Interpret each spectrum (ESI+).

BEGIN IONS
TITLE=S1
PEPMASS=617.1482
287.053 100
288.058 7
325.001 13
331.089 7
343.000 10
361.025 30 C9H13O15+
379.030 34 C16H11O11+
449.111 25
595.160 15
617.149 63 C27H30NaO15+ (precursor)
END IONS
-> Best ion formula, uncertain: C27H30NaO15+. A better scan would help confirm this. Retention time: 2.4 min.

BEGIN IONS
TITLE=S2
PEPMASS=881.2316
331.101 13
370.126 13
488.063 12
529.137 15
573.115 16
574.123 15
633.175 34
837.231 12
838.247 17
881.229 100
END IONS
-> Best ion formula, uncertain: C37H46NaO23+. This ion alone may not settle the call. Retention time: 2.4 min.

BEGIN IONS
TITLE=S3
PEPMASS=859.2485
127.038 16 C6H7O3+
153.016 14 C7H5O4+
177.050 18
195.027 16 C9H7O5+
303.088 100 C16H15O6+
304.089 21
431.127 17 C29H19O4+
465.149 19
533.122 29
551.137 20 C25H27O14+
END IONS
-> Best ion formula, uncertain: C37H47O23+. Class: Flavonoids. Retention time: 2.5 min.

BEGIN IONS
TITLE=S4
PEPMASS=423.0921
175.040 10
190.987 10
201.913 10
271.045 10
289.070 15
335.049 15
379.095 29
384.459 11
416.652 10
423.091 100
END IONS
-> Best ion formula, uncertain: C17H20NaO11+. A better scan would help confirm this. Retention time: 2.5 min.

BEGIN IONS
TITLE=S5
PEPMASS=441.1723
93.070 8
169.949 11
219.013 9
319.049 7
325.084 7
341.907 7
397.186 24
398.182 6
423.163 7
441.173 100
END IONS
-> Best ion formula, uncertain: C19H30NaO10+. A better scan would help confirm this. Retention time: 2.6 min.

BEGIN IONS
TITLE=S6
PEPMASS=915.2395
85.028 20 C4H5O2+
127.039 49 C6H7O3+
247.933 24
249.896 18
271.084 30
303.046 100 C15H11O7+
304.060 20
464.034 15
677.981 21
753.189 17
END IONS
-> Best ion formula, uncertain: C39H47O25+. Retention time: 2.6 min.

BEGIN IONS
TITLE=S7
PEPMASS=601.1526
271.059 100
293.048 13
327.018 11
331.095 20
345.033 28 C18H10NaO6+
363.036 15 C16H11O10+
433.107 17
434.118 16
598.640 14
601.153 100
END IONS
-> Best ion formula, uncertain: C27H30NaO14+. Retention time: 2.7 min.

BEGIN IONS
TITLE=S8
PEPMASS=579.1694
177.052 4
271.059 100 C15H11O5+
272.062 15
433.116 51
434.113 9
579.172 41 C27H31O14+ (precursor)
END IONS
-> [M+H]+ of C27H30O14; a weak lead is Rhoifolin, CC1OC(OC2C(Oc3cc(O)c4c(=O)cc(-c5ccc(O)cc5)oc4c3)OC(CO)C(O)C2O)C(O)C(O)C1O or something close to it. Class: Flavonoids. A better scan would help confirm this. Retention time: 2.7 min.
Ranked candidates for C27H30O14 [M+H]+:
Rhoifolin, CC1OC(OC2C(Oc3cc(O)c4c(=O)cc(-c5ccc(O)cc5)oc4c3)OC(CO)C(O)C2O)C(O)C(O)C1O, p=12%
CC1OC(OC2C(Oc3c(O)cc4oc(-c5ccccc5)cc(=O)c4c3O)OC(CO)C(O)C2O)C(O)C(O)C1O, p=4%
Isorhoifolin, CC1OC(OCC2OC(Oc3cc(O)c4c(=O)cc(-c5ccc(O)cc5)oc4c3)C(O)C(O)C2O)C(O)C(O)C1O, p=3%
something else, p=81%

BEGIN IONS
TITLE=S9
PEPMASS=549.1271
251.079 14
313.073 45 C10H17O11+
328.064 22
329.054 19
338.953 19
343.079 58 C18H15O7+
353.104 18
381.093 21 C21H17O7+
409.088 20 C22H17O8+
549.123 100 C25H25O14+ (precursor)
END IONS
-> Ion C25H25O14+, likely [M+H]+ of C25H24O14; structure open. A better scan would help confirm this. Retention time: 2.7 min.

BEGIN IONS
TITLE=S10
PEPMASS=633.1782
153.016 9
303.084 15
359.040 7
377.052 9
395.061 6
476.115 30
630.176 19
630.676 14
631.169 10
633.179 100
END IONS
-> Likely COc1cc(C2CC(=O)c3c(O)cc(OC4OC(CO)C(O)C(O)C4OC4OC(C)C(O)C(O)C4O)cc3O2)ccc1O or a close isomer (C28H34O15, [M+Na]+). Retention time: 2.8 min.
Ranked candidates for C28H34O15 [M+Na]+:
Hesperidin, COc1ccc(C2CC(=O)c3c(O)cc(OC4OC(COC5OC(C)C(O)C(O)C5O)C(O)C(O)C4O)cc3O2)cc1O, p=30%
Neohesperidin, COc1ccc(C2CC(=O)c3c(O)cc(OC4OC(CO)C(O)C(O)C4OC4OC(C)C(O)C(O)C4O)cc3O2)cc1O, p=9%
Clematin, COc1cc(C2CC(=O)c3c(O)cc(OC4OC(COC5OC(C)C(O)C(O)C5O)C(O)C(O)C4O)cc3O2)ccc1O, p=7%
COc1cc(C2CC(=O)c3c(O)cc(OC4OC(CO)C(O)C(O)C4OC4OC(C)C(O)C(O)C4O)cc3O2)ccc1O, p=5%
COc1ccc(C=CC(=O)c2c(O)cc(OC3OC(CO)C(O)C(O)C3OC3OC(C)C(O)C(O)C3O)cc2O)cc1O, p=4%
something else, p=45%

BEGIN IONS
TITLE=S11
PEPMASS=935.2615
153.015 18
177.055 16 C10H9O3+
301.070 17 C16H13O6+
303.085 100 C16H15O6+
359.043 27 C10H15O14+
377.052 18
449.144 21
630.172 21
667.154 51
685.165 27
END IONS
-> Best ion formula, uncertain: C39H51O26+. Retention time: 2.8 min.

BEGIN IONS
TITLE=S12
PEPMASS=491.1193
117.032 11 C8H5O+
145.028 28 C9H5O2+
146.034 10
149.058 6 C9H9O2+
150.065 7
177.054 100 C10H9O3+
178.056 19
229.088 5
447.389 6
449.359 7
END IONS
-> Best ion formula, uncertain: C23H23O12+. A better scan would help confirm this. Retention time: 2.9 min.

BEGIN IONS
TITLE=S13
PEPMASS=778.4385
177.055 21 C10H9O3+
256.954 15
281.007 16
310.173 12
383.174 15
505.035 12
533.935 12
662.391 17 C29H60NO15+
761.396 14
778.442 100 C32H69NNaO18+ (precursor)
END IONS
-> Best ion formula, uncertain: C32H69NNaO18+. This ion alone may not settle the call. Retention time: 3.0 min.

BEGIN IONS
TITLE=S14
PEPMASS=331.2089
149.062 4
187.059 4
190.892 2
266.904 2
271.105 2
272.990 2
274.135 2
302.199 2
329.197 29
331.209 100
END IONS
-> Composition C15H32NaO6+; not identified further. This ion alone may not settle the call. Retention time: 3.0 min.

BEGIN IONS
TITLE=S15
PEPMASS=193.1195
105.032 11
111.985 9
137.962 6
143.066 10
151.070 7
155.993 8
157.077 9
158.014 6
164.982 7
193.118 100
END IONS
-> Composition C10H18NaO2+; not identified further. This ion alone may not settle the call. Retention time: 3.2 min.

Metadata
Organism or sample type: Citrus sinensis
Mass spectrometer: maXis 4G
This injection: extract: ethanol (100%); material: leaf
Data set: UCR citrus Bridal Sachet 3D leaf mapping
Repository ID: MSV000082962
